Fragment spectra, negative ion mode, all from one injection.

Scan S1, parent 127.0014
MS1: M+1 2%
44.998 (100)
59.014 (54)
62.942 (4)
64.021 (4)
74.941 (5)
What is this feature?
Reads as salt cluster ion (C3H4O4Na-). Confidence 0.97. It comes off at 606 s. CE 77.

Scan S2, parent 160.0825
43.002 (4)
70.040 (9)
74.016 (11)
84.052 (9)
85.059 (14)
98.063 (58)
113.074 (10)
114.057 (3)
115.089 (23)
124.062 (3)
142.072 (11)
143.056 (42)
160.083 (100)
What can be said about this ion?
Neutral losses: NH3 to 143.056, H2O to 142.072. No formula scored well. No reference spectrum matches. It comes off at 606 s. CE 77.

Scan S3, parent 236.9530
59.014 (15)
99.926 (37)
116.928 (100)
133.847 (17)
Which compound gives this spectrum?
Likely inorganic or metal-containing ion. This scan alone may not settle the call. Confidence 0.78. It comes off at 607 s. CE 77.

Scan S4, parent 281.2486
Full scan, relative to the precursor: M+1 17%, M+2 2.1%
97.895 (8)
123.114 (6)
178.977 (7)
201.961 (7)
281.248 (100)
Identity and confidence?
The ion is C18H33O2-. It comes off at 608 s. CE 77.

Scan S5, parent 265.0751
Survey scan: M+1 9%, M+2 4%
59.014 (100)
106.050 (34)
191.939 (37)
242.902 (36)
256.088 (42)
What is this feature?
The ion is C10H17O6S-. This scan alone may not settle the call. Some main peaks are unassigned, so the spectrum may be mixed. It comes off at 609 s. CE 77.

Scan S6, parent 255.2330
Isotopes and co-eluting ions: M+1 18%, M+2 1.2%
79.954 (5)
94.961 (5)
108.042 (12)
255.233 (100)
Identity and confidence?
The ion is C16H31O2-. It comes off at 610 s. CE 77.

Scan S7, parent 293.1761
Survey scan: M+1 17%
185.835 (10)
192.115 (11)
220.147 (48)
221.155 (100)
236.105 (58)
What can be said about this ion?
Tentative formulas, best first: C17H25O4-, score 0.90. Top candidate: [M+CH3COO]- of C15H22O2. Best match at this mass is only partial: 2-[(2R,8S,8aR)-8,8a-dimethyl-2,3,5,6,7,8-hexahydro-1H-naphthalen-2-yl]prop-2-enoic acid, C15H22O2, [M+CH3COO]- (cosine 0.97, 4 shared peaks). It comes off at 609 s. CE 77.

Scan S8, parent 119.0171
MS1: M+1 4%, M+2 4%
59.967 (16)
60.975 (14) <CHOS- (C3H6O lost)>
76.970 (61) <CHO2S- (C3H6 lost)>
119.017 (100) <C4H7O2S- precursor>
What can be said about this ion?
Ion formula probably C4H7O2S-. Likely class: Sulfonyls. Confidence 0.51. It comes off at 609 s. CE 77.

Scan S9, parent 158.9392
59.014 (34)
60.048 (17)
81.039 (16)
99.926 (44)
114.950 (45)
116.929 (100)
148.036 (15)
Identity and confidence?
Likely inorganic or metal-containing ion. Confidence 0.80. It comes off at 606 s. CE 77.

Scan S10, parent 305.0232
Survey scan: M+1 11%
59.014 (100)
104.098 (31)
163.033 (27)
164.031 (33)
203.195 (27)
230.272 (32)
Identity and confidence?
Reads as salt cluster ion (C8H12O8Na3-). This scan alone may not settle the call. Confidence 0.95. It comes off at 607 s. CE 77.

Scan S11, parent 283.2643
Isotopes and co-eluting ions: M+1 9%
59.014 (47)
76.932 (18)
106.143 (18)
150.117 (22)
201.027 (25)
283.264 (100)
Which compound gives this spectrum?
The ion is C18H35O2-. It comes off at 605 s. CE 77.

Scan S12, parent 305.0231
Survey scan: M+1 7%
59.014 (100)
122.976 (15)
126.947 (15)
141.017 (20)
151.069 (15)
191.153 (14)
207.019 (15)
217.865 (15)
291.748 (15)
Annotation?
Reads as salt cluster ion (C8H12O8Na3-). This scan alone may not settle the call. Confidence 0.95. It comes off at 603 s. CE 77.

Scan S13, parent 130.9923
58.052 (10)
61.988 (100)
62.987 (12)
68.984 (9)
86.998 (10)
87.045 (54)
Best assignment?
Likely inorganic or metal-containing ion. This scan alone may not settle the call. Confidence 0.78. The spectrum may be mixed. It comes off at 604 s. CE 77.

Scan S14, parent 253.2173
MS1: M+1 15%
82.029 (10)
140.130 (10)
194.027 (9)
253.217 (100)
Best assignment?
The ion is C16H29O2-. It comes off at 603 s. CE 77.

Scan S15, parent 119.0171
59.968 (12)
60.975 (19) <CHOS- (C3H6O lost)>
76.970 (70) <CHO2S- (C3H6 lost)>
101.007 (12) <C4H5OS- (H2O lost)>
119.017 (100) <C4H7O2S- precursor>
What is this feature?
Ion formula probably C4H7O2S-. Confidence 0.51. The spectrum may be mixed. It comes off at 605 s. CE 77.

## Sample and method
Organism or sample type: Escherichia coli
Mass spectrometer: Thermo Orbitrap Exploris 240
Preparation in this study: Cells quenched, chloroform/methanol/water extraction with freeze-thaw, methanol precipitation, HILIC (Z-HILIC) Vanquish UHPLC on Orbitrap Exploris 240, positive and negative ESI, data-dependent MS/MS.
Material: bacterial cell pellet
Treatment: untreated growth control
Strain: clinical isolate
Time: 0 h
Study: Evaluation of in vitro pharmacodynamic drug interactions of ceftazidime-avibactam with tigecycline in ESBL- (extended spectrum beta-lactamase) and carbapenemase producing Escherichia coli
